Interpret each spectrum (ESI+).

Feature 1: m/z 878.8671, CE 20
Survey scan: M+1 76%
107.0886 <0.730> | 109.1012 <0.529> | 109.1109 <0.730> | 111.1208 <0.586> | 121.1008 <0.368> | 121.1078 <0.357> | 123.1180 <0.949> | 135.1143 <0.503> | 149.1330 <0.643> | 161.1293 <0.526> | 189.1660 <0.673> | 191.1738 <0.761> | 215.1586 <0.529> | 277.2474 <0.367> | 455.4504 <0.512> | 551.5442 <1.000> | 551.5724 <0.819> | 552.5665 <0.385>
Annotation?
Small ions: 149.1330 C11H17+, 123.1180 C9H15+, 109.1012 C8H13+. Retention 11.2 min.

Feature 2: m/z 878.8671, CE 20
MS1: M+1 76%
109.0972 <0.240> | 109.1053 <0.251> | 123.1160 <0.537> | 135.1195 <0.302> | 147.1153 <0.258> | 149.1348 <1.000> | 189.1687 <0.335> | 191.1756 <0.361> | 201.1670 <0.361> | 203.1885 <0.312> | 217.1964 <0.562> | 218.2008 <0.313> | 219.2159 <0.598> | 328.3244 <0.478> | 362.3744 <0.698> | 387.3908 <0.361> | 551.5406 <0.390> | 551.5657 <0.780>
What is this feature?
Not annotated. Retention 11.2 min.

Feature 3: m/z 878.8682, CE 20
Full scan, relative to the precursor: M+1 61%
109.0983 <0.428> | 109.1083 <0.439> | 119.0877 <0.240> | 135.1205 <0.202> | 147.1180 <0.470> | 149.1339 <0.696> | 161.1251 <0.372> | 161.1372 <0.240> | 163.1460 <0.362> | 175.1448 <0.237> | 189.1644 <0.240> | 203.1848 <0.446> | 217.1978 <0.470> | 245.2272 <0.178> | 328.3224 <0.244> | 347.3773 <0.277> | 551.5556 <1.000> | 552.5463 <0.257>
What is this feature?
Small ions: 149.1339 C11H17+, 147.1180 C11H15+. Retention 11.2 min.

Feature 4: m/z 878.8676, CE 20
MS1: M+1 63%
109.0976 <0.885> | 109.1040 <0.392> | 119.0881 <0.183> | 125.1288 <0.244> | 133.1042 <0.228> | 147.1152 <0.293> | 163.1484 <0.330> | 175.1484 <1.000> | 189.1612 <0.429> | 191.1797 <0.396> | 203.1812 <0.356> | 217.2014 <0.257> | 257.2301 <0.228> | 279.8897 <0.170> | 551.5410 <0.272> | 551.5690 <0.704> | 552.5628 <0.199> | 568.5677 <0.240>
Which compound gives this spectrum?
Small ions: 163.1484 C12H19+. Retention 11.3 min.

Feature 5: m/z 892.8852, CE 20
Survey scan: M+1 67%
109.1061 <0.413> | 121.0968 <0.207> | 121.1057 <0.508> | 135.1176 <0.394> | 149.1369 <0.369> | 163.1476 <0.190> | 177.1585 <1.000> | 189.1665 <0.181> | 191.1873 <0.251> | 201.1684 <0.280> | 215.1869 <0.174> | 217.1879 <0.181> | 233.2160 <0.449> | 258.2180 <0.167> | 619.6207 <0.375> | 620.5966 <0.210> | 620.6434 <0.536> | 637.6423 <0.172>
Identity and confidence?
No confident match or formula. Retention 11.4 min.

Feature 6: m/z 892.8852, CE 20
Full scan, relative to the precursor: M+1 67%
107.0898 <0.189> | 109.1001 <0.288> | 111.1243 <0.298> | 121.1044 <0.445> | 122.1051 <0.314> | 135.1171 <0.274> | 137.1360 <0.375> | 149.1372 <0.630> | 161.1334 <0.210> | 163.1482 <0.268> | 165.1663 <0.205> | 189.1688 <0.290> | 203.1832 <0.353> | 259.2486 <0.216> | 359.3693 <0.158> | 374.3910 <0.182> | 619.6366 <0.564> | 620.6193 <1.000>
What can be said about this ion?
Small ions: 161.1334 C12H17+. Retention 11.4 min.

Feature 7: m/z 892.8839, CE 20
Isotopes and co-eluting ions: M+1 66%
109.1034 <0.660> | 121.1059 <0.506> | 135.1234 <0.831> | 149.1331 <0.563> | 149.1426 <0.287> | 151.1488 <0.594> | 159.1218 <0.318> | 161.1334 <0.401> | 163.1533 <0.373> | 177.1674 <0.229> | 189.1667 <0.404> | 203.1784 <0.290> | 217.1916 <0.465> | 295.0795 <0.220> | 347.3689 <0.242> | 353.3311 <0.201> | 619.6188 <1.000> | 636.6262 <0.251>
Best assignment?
Small ions: 161.1334 C12H17+, 151.1488 C11H19+, 149.1331 C11H17+. Retention 11.4 min.

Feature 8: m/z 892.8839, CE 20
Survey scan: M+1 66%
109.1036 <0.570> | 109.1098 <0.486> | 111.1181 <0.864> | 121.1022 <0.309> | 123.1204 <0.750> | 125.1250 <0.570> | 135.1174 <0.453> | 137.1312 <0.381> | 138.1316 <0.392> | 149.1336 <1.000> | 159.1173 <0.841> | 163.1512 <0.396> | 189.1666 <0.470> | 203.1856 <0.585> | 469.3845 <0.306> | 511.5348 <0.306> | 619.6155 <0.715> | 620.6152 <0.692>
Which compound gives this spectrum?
Small ions: 159.1173 C12H15+, 149.1336 C11H17+, 111.1181 C8H15+. Retention 11.4 min.

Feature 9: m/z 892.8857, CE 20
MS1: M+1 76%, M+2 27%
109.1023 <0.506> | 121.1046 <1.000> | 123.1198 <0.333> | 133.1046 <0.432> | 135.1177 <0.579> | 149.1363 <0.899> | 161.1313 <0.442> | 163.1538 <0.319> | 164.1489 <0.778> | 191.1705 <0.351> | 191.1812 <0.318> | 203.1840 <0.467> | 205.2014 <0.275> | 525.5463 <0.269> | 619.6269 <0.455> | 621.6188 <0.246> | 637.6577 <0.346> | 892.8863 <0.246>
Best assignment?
Small ions: 109.1023 C8H13+. Retention 11.4 min.

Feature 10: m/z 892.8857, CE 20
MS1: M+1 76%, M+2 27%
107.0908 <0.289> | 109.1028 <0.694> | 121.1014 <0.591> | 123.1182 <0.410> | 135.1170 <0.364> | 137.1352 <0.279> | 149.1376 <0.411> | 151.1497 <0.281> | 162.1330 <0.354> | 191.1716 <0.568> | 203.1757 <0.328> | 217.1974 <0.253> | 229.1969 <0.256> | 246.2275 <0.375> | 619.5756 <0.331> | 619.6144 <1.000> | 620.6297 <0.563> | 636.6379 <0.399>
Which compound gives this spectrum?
Small ions: 151.1497 C11H19+, 123.1182 C9H15+, 109.1028 C8H13+. Retention 11.4 min.

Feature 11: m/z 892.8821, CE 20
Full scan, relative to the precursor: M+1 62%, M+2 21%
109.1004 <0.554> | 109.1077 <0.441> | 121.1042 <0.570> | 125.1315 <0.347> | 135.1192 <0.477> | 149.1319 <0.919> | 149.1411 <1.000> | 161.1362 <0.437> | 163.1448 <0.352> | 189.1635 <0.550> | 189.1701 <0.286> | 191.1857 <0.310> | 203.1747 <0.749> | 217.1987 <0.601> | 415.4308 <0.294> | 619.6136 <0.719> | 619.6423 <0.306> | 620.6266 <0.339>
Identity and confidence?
Small ions: 149.1411 C5H17N4O+. Retention 11.4 min.

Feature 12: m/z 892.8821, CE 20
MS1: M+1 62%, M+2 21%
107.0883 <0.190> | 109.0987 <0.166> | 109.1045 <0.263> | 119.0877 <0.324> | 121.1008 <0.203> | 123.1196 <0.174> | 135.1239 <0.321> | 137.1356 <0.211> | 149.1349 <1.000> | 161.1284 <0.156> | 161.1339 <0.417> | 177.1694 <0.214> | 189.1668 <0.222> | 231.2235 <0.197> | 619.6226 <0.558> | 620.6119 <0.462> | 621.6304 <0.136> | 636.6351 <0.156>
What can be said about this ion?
Small ions: 161.1339 C12H17+. Retention 11.4 min.

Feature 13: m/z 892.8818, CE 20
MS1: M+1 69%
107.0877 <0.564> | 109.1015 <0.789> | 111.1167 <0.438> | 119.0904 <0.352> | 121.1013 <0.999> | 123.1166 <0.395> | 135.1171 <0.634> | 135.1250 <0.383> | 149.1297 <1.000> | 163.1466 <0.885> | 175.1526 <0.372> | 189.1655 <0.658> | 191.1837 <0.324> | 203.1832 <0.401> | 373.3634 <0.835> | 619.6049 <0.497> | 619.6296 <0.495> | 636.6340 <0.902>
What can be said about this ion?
Small ions: 111.1167 C8H15+, 109.1015 C8H13+. Retention 11.4 min.

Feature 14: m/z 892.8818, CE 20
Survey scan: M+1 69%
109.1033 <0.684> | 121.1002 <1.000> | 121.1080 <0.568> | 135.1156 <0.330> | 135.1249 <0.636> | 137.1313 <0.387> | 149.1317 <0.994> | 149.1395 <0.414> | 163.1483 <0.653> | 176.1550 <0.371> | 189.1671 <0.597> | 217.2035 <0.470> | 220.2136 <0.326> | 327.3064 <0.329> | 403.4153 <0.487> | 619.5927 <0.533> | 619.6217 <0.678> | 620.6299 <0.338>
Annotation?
Small ions: 163.1483 C12H19+, 149.1395 C5H17N4O+. Retention 11.4 min.

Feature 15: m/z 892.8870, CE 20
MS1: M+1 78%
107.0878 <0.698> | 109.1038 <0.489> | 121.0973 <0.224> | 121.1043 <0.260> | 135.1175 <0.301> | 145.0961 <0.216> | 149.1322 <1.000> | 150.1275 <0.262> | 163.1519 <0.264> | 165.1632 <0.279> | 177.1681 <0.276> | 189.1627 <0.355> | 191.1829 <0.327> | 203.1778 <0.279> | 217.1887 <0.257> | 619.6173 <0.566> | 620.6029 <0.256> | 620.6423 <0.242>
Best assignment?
Not annotated. Retention 11.4 min.

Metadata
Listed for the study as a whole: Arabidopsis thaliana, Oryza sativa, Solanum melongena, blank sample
Mass spectrometer: Waters XEVO-G2QTOF
Data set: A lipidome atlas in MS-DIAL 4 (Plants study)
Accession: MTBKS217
